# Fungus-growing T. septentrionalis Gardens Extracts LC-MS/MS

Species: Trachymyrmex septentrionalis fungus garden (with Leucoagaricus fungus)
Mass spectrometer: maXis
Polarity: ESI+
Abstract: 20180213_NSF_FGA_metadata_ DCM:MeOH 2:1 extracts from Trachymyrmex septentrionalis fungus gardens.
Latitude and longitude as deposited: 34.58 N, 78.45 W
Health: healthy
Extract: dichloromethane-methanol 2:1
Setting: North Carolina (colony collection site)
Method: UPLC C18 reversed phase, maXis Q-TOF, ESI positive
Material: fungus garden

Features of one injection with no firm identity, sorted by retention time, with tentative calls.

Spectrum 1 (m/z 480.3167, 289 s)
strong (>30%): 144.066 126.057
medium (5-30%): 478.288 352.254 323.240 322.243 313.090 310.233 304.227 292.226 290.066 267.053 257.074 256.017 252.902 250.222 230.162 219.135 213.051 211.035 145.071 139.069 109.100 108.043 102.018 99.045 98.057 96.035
Small ions: 144.066 C6H10NO3+, 102.018 C3H4NO3+, 99.045 C5H7O2+.

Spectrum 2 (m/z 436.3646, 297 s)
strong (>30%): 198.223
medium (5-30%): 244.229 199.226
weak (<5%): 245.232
Formula candidates: C23H50NO6+ (score 0.09, explains 51%).

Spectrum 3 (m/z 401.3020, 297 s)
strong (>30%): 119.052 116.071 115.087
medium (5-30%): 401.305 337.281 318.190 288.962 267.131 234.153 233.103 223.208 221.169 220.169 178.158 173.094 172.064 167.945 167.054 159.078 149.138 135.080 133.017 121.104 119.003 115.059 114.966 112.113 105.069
Small ions: 116.071 C5H10NO2+, 115.087 C5H11N2O+, 112.113 C7H14N+.
